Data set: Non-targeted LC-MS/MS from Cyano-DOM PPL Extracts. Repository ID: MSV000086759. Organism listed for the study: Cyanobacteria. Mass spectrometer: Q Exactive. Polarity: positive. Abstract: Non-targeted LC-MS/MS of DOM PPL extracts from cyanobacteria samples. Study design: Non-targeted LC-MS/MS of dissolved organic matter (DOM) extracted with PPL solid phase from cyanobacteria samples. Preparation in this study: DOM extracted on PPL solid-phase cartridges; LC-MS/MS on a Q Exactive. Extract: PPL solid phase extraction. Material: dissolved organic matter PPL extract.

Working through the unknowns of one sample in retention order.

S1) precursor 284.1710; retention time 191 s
59.049 : 16 "C3H7O+"
87.044 : 3
89.060 : 21 "C4H9O2+"
103.039 : 3
103.076 : 2
117.055 : 100 "C5H9O3+"
133.086 : 17 "C6H13O3+"
161.081 : 6
207.123 : 3
267.144 : 28 "C11H23O7+ (loss of NH3)"
Annotation: [M+NH4]+ of C11H22O7; best candidate, uncertain: COC(=O)COCCOCCOCCOCCO. (p = 0.69).
Structure candidates for C11H22O7 [M+NH4]+, most likely first: COC(=O)COCCOCCOCCOCCO (69%); other (31%)

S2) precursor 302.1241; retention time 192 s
179.070 : 32 "C10H11O3+"
181.049 : 25 "C9H9O4+"
199.060 : 28 "C9H11O5+"
221.081 : 27 "C12H13O4+ (loss of CH7NO3)"
239.092 : 42 "C12H15O5+ (loss of CH5NO2)"
249.076 : 21 "C13H13O5+ (loss of 2 H2O + NH3)"
249.113 : 15
267.087 : 44 "C13H15O6+ (loss of H2O + NH3)"
267.123 : 29
285.097 : 100 "C13H17O7+ (loss of NH3)"
Annotation: Tentative composition C13H20NO7+. (p = 0.67)

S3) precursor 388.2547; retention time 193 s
87.044 : 4 "C4H7O2+"
89.060 : 100 "C4H9O2+ (piece *CCOCCO)"
130.159 : 3
133.086 : 67 "C6H13O3+ (piece *CCOCCOCCO)"
177.112 : 22 "C8H17O4+ (piece *CCOCCOCCOCCO)"
221.138 : 3
335.113 : 4
353.086 : 3
353.124 : 5
371.228 : 35 "C16H35O9+ (loss of NH3)"
Annotation: [M+NH4]+ of C16H34O9, probably Octaethylene glycol, OCCOCCOCCOCCOCCOCCOCCOCCO. Likely class: Organooxygen compounds. (p = 0.90).
Structure candidates for C16H34O9 [M+NH4]+, most likely first: Octaethylene glycol, OCCOCCOCCOCCOCCOCCOCCOCCO (90%); other (10%)

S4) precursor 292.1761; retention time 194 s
95.086 : 82 "C7H11+"
97.065 : 100 "C6H9O+"
101.060 : 79 "C5H9O2+"
113.060 : 92 "C6H9O2+"
117.055 : 96 "C5H9O3+"
169.086 : 82
211.133 : 72 "C12H19O3+ (loss of CH7NO3)"
239.128 : 89 "C13H19O4+ (loss of 2 H2O + NH3)"
257.102 : 82
257.138 : 76 "C13H21O5+ (loss of H2O + NH3)"
Annotation: Tentative composition C13H26NO6+. (p = 0.75)

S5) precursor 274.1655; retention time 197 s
101.060 : 100 "C5H9O2+"
151.075 : 20
153.055 : 22
181.086 : 24 "C10H13O3+ (loss of C3H11NO2)"
193.086 : 12 "C11H13O3+ (loss of C2H11NO2)"
199.096 : 36 "C10H15O4+ (loss of C3H9NO)"
203.070 : 14
211.096 : 42 "C11H15O4+ (loss of C2H9NO)"
239.092 : 24
257.102 : 42
Annotation: Tentative composition C13H24NO5+. (p = 0.62)

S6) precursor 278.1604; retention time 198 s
97.065 : 22 "C6H9O+"
111.081 : 15 "C7H11O+"
125.060 : 9 "C7H9O2+"
129.091 : 24 "C7H13O2+"
139.075 : 25 "C8H11O2+"
141.055 : 9 "C7H9O3+"
181.086 : 8 "C10H13O3+ (loss of C2H11NO3)"
183.102 : 7 "C10H15O3+ (loss of C2H9NO3)"
199.096 : 100 "C10H15O4+ (loss of C2H9NO2)"
243.123 : 8 "C12H19O5+ (loss of H2O + NH3)"
Annotation: Likely formula C12H20O6 ([M+NH4]+, ion C12H24NO6+). (p = 0.88)

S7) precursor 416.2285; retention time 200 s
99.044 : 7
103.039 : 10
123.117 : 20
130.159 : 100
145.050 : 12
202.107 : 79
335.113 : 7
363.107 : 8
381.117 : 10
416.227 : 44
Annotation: Candidate ion formulas, none certain: C20H34NO8+ 0.27. Small ions: 130.159 C8H20N+, 123.117 C9H15+, 103.039 C4H7O3+.

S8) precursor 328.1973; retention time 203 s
59.049 : 19 "C3H7O+"
89.060 : 42 "C4H9O2+"
117.055 : 100 "C5H9O3+"
133.086 : 22 "C6H13O3+"
247.097 : 24
265.107 : 23
275.092 : 21
293.102 : 44
311.114 : 39
311.175 : 19
Annotation: [M+NH4]+ of C13H26O8; a weak lead is COC(=O)COCCOCCOCCOCCOCCO or something close to it. (p = 0.52).
Structure candidates for C13H26O8 [M+NH4]+, most likely first: COC(=O)COCCOCCOCCOCCOCCO (24%); other (76%)
